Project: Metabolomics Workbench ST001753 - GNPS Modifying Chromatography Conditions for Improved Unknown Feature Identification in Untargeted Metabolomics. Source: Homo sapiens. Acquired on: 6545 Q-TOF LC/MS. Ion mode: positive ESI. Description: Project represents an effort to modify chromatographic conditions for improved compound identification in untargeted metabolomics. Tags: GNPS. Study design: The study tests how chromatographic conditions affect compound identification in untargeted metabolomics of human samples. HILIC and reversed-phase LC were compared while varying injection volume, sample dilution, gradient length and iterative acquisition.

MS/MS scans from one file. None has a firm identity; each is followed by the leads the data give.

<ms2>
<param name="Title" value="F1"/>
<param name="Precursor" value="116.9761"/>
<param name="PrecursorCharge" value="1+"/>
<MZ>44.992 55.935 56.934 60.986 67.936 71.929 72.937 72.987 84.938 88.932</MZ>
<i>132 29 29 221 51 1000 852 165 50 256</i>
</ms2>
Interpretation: Likely inorganic or metal-containing ion.

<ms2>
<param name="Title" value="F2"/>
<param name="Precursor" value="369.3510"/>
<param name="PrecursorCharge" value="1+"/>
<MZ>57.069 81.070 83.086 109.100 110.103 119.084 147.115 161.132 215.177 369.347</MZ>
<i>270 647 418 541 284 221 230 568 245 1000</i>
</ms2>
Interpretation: Ranked ion formulas (unconfirmed): C27H45+ 0.67. Assuming C27H45+: main product ions: 161.132 C12H17+, 119.084 C9H11+, 109.100 C8H13+, 83.086 C6H11+, 81.070 C6H9+, 57.069 C4H9+.

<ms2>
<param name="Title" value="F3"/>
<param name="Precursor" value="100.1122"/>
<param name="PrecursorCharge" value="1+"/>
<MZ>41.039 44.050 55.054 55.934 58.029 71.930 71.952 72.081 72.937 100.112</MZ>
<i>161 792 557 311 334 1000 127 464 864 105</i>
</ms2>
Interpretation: Ion C6H14N+, likely [M+H]+ of C6H13N; structure open.
